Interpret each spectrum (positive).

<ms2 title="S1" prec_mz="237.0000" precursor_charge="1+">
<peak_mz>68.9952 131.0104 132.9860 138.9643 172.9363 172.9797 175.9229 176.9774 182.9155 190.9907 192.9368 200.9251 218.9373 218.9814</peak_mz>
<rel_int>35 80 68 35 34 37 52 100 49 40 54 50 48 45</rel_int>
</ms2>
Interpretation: Reads as inorganic or metal-containing ion. This scan alone may not settle the call. Retention time: 2.4 min.

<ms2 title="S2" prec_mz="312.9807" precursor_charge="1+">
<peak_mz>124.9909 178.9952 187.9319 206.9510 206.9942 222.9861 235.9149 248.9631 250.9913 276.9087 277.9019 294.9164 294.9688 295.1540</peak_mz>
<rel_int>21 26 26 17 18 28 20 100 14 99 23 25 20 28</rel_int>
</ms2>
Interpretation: Neutral losses: H2O to 294.9688, CH2O2 + H2O to 248.9631. Retention time: 2.4 min.

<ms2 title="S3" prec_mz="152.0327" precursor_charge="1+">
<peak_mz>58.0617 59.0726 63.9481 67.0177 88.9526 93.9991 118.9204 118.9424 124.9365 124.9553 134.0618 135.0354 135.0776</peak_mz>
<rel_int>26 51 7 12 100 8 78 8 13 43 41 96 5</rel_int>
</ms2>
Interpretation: Ion formula probably C5H7NNaO3+. Another ion of the same compound would help confirm this. Some main peaks are unassigned, so the spectrum may be mixed. Retention time: 2.5 min.

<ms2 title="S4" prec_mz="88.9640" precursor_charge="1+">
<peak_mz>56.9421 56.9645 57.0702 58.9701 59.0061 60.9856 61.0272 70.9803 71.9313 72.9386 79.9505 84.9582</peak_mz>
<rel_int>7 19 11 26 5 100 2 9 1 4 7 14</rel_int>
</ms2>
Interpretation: Reads as inorganic or metal-containing ion. Retention time: 2.5 min.

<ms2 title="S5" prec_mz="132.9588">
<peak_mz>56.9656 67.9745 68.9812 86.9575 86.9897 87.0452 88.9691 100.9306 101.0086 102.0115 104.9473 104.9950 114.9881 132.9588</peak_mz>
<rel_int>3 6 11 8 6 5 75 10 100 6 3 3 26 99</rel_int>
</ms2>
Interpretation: Reads as inorganic or metal-containing ion. This scan alone may not settle the call. Retention time: 2.5 min.

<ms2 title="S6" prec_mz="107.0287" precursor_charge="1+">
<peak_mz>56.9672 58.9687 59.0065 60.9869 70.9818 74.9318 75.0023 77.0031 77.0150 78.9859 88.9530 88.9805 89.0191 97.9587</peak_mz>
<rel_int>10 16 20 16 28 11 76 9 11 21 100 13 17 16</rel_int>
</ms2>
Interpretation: Neutral losses: CH4O to 75.0023, C2H6O to 60.9869. Retention time: 2.5 min.

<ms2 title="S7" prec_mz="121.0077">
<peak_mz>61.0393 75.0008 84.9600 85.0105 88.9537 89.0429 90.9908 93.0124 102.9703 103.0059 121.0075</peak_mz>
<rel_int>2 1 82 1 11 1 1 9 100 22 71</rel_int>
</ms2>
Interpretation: Reads as inorganic or metal-containing ion. Retention time: 2.5 min.

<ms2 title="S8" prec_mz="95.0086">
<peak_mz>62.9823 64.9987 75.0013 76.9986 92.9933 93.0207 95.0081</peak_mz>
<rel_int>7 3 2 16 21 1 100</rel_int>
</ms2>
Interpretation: Neutral losses: H2O to 76.9986, HF to 75.0013, CH2O to 64.9987, CH4O to 62.9823. Retention time: 2.6 min.

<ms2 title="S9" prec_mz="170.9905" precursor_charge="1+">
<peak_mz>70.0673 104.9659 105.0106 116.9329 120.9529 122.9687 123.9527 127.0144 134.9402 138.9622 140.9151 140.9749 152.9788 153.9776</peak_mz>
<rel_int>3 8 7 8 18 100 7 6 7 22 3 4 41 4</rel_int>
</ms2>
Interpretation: Reads as inorganic or metal-containing ion. Retention time: 2.6 min.

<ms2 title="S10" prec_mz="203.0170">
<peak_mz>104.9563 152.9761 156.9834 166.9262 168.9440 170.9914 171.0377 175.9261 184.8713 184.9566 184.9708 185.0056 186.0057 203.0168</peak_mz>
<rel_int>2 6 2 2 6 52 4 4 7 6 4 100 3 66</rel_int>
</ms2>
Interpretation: Ion formula probably C5H8NaO7+. The call may need more than this one scan. Retention time: 2.7 min.
Possible structures for C5H8O7 [M+Na]+ (probability): COC(O)(C(=O)O)C(O)C(=O)O (in silico) 8%; COC(=O)C(O)C(O)(O)C(=O)O (in silico) 4%; none of these 88%

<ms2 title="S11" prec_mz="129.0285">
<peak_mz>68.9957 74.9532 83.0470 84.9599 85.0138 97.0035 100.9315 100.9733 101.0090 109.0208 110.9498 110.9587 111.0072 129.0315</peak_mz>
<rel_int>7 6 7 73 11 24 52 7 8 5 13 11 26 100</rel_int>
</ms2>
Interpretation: Reads as inorganic or metal-containing ion. Retention time: 2.7 min.

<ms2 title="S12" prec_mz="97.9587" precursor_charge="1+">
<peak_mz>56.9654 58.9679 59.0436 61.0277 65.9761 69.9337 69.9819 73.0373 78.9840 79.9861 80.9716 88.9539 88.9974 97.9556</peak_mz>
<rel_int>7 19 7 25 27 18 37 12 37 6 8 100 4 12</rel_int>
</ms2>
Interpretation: Reads as inorganic or metal-containing ion. Retention time: 2.8 min.

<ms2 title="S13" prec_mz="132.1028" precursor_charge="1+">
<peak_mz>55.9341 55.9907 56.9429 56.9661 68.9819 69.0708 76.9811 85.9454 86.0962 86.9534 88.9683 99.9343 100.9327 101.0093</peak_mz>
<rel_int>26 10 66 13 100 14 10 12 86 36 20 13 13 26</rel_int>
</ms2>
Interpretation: C6H14NO2+; most likely C6H13NO2 as [M+H]+. No structure assigned. Some main peaks are unassigned, so the spectrum may be mixed. Retention time: 2.8 min.

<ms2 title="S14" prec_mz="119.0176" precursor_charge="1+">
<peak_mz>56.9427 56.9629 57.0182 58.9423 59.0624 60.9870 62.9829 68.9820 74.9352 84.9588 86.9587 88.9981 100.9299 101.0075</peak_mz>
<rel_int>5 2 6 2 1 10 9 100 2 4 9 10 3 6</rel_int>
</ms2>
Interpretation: Reads as inorganic or metal-containing ion. Retention time: 2.9 min.

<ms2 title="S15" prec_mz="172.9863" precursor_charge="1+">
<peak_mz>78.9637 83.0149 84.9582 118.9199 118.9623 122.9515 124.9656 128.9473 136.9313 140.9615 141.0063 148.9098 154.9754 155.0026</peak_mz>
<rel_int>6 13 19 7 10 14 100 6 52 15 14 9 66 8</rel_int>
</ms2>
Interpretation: Reads as inorganic or metal-containing ion. Retention time: 2.9 min.

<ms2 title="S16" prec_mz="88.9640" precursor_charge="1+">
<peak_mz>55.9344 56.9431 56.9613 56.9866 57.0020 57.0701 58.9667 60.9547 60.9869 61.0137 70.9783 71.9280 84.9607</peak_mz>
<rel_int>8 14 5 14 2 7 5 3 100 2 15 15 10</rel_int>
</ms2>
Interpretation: Reads as inorganic or metal-containing ion. Retention time: 3.0 min.

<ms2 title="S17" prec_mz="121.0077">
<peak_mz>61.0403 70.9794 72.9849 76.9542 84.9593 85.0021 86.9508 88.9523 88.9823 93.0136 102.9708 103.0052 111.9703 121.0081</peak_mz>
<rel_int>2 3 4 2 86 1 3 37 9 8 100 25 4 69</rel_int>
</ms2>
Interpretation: Reads as inorganic or metal-containing ion. Retention time: 3.0 min.

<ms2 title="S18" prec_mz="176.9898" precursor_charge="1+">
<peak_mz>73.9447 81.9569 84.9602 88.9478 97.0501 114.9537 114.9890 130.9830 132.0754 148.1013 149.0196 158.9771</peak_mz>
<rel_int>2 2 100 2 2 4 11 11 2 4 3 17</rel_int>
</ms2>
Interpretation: Reads as inorganic or metal-containing ion. Retention time: 3.1 min.

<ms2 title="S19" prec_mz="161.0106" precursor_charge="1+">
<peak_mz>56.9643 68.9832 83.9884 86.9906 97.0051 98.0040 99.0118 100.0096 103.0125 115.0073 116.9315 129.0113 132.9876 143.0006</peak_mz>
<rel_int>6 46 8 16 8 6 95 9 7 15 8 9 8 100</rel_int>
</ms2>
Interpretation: Reads as metal adduct ion. Retention time: 3.1 min.

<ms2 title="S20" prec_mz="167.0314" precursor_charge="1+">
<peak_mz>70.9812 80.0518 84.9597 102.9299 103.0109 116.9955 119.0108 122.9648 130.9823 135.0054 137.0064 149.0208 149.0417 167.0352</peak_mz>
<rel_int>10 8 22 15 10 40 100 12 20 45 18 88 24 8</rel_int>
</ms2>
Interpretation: Ranked ion formulas (unconfirmed): C6H8NaO4+ (score 0.26, explains 41%). Neutral losses: H2O to 149.0208, CH4O to 135.0054. Retention time: 3.1 min.

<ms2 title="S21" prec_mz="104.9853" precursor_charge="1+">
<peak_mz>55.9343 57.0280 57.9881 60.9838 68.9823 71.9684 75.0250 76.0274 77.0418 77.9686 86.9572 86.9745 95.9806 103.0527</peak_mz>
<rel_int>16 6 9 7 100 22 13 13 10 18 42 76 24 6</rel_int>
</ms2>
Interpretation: Reads as inorganic or metal-containing ion. Retention time: 3.1 min.

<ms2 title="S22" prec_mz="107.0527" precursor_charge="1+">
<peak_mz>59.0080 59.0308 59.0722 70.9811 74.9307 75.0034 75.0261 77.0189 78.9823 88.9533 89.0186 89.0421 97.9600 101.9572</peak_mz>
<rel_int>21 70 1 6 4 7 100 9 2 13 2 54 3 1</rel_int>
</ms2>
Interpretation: Ion formula probably C4H11OS+. Retention time: 3.2 min.
Possible structures for C4H10OS [M+H]+ (probability): Methionol, CSCCCO 35%; none of these 65%

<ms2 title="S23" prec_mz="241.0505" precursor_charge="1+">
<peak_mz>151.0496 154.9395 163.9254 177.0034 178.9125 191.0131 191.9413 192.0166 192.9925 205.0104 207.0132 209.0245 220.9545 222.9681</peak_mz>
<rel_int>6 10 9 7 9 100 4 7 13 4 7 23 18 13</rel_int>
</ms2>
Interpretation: Neutral losses: CH4O to 209.0245. Retention time: 3.2 min.

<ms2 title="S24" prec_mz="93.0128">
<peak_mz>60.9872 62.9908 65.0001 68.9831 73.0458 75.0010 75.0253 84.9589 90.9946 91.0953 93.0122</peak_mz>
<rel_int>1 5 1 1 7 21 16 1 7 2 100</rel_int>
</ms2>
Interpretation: Ion formula probably CH5N2OS+. This scan alone may not settle the call. Retention time: 3.2 min.

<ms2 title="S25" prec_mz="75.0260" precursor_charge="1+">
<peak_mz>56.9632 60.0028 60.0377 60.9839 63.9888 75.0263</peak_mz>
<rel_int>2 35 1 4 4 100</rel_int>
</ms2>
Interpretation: Ion formula probably C3H7S+. Retention time: 3.2 min.
Possible structures for C3H6S [M+H]+ (probability): Thiopropionaldehyd, CCC=S 15%; none of these 85%

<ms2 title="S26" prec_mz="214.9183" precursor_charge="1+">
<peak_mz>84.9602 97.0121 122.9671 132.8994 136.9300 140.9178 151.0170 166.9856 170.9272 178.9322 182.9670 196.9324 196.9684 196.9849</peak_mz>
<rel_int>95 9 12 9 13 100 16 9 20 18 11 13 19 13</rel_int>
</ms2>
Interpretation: Reads as inorganic or metal-containing ion. Retention time: 3.2 min.

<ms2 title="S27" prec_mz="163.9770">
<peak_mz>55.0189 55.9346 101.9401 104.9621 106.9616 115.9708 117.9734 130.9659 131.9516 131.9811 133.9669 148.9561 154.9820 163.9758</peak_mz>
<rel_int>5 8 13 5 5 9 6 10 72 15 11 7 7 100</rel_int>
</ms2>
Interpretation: Reads as inorganic or metal-containing ion. Retention time: 3.2 min.

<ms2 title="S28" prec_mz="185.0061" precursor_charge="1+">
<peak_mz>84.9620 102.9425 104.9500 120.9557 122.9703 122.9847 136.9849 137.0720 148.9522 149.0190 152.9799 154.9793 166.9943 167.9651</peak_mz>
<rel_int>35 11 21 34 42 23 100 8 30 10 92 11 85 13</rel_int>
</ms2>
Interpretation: Reads as inorganic or metal-containing ion. Retention time: 3.2 min.

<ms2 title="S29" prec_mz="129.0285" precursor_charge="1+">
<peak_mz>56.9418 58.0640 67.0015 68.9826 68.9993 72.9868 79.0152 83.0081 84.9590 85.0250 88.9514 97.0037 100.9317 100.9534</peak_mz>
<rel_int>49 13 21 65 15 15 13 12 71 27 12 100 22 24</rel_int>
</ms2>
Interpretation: Reads as inorganic or metal-containing ion. This scan alone may not settle the call. Retention time: 3.3 min.

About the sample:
Acquired on: 6545 Q-TOF LC/MS
Sample metadata: run type: blank
Title: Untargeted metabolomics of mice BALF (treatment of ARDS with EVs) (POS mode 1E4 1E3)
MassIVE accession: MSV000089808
